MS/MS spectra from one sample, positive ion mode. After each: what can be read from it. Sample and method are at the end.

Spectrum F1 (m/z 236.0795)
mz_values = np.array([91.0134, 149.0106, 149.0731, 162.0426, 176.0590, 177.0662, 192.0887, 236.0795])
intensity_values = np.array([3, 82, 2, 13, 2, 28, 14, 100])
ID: Tentative composition C9H15KN3O2+. This ion alone may not settle the call. (p = 0.62). Eluted at 0.4 min.
Peaks:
  m/z 149.0106 C5H6KN2O+ (loss of C4H9NO)
  m/z 162.0426 C6H9KN3+ (loss of C3H6O2)
  m/z 192.0887 C8H15KN3+ (loss of CO2)
  m/z 236.0795 C9H15KN3O2+ (precursor)

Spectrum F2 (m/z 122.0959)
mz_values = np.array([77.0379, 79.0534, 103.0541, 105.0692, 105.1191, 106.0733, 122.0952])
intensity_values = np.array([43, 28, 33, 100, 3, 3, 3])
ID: Precursor loses NH3 to 105.0692, C2H7N to 77.0379. Candidate ion formulas, none certain: C8H12N+ (score 0.89, explains 60%). Assuming C8H12N+: main product ions: 105.0692 C8H9+, 79.0534 C6H7+, 77.0379 C6H5+. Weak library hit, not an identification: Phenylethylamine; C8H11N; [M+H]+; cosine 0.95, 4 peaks. Eluted at 0.6 min.

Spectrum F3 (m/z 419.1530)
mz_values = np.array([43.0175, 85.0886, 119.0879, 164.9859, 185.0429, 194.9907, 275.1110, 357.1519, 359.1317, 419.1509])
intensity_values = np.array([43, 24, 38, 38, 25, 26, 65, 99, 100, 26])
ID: Precursor loses C2H4O2 to 359.1317. Small ions: 43.0175 C2H3O+. Eluted at 0.7 min.

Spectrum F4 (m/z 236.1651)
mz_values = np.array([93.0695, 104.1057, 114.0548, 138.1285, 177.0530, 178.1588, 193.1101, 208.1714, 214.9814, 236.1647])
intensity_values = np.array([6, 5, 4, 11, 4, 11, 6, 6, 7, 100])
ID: Tentative composition C14H22NO2+. Eluted at 0.8 min.

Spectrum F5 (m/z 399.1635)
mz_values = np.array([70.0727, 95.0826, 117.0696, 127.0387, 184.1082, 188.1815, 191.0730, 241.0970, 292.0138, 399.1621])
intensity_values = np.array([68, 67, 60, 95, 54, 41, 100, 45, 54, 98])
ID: Small ions: 117.0696 C9H9+. Eluted at 1.3 min.

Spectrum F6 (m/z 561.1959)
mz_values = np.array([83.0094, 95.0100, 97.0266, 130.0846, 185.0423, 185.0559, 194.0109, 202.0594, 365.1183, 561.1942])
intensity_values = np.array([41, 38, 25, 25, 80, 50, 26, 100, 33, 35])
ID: Tentative composition C26H34NaO12+. A better scan would help confirm this. (p = 0.80). Eluted at 1.4 min.
Structure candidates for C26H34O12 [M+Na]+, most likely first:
  borapetoside A, CC12CC(c3ccoc3)OC(=O)C1CC1OC(=O)C3(O)C(OC4OC(CO)C(O)C(O)C4O)CCC2C13C: 0.11
  none of these: 0.89
Peaks:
  m/z 83.0094 C2H4NaO2+
  m/z 95.0100 C3H4NaO2+
  m/z 97.0266 C3H6NaO2+
  m/z 185.0423 C6H10NaO5+
  m/z 185.0559 C10H10NaO2+
  m/z 202.0594 C10H11NaO3+•
  m/z 365.1183 C16H22NaO8+
  m/z 561.1942 C26H34NaO12+ (precursor)

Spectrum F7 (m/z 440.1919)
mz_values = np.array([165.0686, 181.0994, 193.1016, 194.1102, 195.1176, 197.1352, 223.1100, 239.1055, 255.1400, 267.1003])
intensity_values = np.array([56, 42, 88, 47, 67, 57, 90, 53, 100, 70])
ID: Composition C21H30NO9+; not identified further. A better scan would help confirm this. Eluted at 1.8 min.

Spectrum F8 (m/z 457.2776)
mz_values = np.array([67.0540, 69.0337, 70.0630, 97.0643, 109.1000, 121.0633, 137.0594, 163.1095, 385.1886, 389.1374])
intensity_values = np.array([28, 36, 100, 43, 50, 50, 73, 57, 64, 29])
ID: Small ions: 69.0337 C4H5O+, 67.0540 C5H7+. Eluted at 1.9 min.

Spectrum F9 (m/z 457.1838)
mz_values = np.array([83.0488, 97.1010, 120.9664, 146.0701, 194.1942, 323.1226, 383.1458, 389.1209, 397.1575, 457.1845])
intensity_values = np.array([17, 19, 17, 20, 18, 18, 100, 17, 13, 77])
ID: Tentative composition C23H30NaO8+. (p = 0.55). Eluted at 2.6 min.
Peaks:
  m/z 83.0488 C5H7O+
  m/z 97.1010 C7H13+
  m/z 389.1209 C18H22NaO8+ (loss of C5H8)
  m/z 457.1845 C23H30NaO8+ (precursor)

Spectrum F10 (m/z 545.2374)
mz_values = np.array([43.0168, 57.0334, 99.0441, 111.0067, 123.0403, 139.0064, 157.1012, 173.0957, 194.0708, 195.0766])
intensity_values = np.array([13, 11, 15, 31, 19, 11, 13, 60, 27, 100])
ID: C27H38NaO10+; most likely C27H38O10 as [M+Na]+. No structure assigned. This ion alone may not settle the call. (p = 0.76). Eluted at 2.9 min.
Peaks:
  m/z 43.0168 C2H3O+
  m/z 57.0334 C3H5O+
  m/z 99.0441 C5H7O2+
  m/z 111.0067 C5H3O3+
  m/z 157.1012 C12H13+
  m/z 173.0957 C12H13O+
  m/z 194.0708 C12H11NaO+•
  m/z 195.0766 C12H12NaO+

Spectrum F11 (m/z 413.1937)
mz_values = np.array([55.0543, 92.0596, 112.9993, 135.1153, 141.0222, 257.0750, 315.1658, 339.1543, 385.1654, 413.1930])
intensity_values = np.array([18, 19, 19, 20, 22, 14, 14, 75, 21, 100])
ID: Tentative composition C22H30NaO6+. (p = 0.74). Eluted at 3.1 min.
Peaks:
  m/z 55.0543 C4H7+
  m/z 339.1543 C19H24NaO4+ (loss of C3H6O2)
  m/z 413.1930 C22H30NaO6+ (precursor)

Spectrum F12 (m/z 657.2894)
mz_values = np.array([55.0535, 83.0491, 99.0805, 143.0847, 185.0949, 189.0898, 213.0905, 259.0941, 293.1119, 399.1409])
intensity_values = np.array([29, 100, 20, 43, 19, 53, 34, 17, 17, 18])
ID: Tentative composition C35H45O12+. (p = 0.55). Eluted at 3.6 min.
Peaks:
  m/z 55.0535 C4H7+
  m/z 83.0491 C5H7O+
  m/z 99.0805 C6H11O+
  m/z 143.0847 C11H11+
  m/z 185.0949 C13H13O+
  m/z 189.0898 C12H13O2+
  m/z 213.0905 C14H13O2+
  m/z 399.1409 C22H23O7+

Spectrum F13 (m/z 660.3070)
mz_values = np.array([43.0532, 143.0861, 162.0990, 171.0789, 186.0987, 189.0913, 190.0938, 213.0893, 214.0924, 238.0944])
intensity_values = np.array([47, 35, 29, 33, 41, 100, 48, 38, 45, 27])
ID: C33H48NaO12+; most likely C33H48O12 as [M+Na]+. No structure assigned. What was isolated is the M+1 isotope of that ion. (p = 0.79). Eluted at 3.9 min.

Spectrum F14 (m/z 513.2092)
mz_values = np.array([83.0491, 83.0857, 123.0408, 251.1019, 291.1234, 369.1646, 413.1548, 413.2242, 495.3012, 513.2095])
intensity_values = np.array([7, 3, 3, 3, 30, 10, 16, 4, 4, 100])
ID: Tentative composition C26H34NaO9+. (p = 0.78). Eluted at 4.0 min.
Peaks:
  m/z 83.0491 C5H7O+
  m/z 83.0857 C6H11+
  m/z 123.0408 C5H8NaO2+
  m/z 291.1234 C16H19O5+
  m/z 369.1646 C20H26NaO5+
  m/z 413.1548 C21H26NaO7+
  m/z 513.2095 C26H34NaO9+ (precursor)

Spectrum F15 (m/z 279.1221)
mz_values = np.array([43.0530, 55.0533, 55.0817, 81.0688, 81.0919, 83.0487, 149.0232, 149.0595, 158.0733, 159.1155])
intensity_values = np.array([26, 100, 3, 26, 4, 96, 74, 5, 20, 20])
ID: C15H19O5+; most likely C15H18O5 as [M+H]+. No structure assigned. (p = 0.78). Eluted at 4.6 min.
Peaks:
  m/z 55.0533 C4H7+
  m/z 81.0688 C6H9+
  m/z 83.0487 C5H7O+
  m/z 149.0232 C8H5O3+
  m/z 149.0595 C9H9O2+
  m/z 159.1155 C12H15+

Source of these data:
Organism: Thapsia garganica
Preparation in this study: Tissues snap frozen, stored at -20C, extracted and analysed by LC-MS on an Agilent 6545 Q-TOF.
Study: Thapsia Chemical Defense
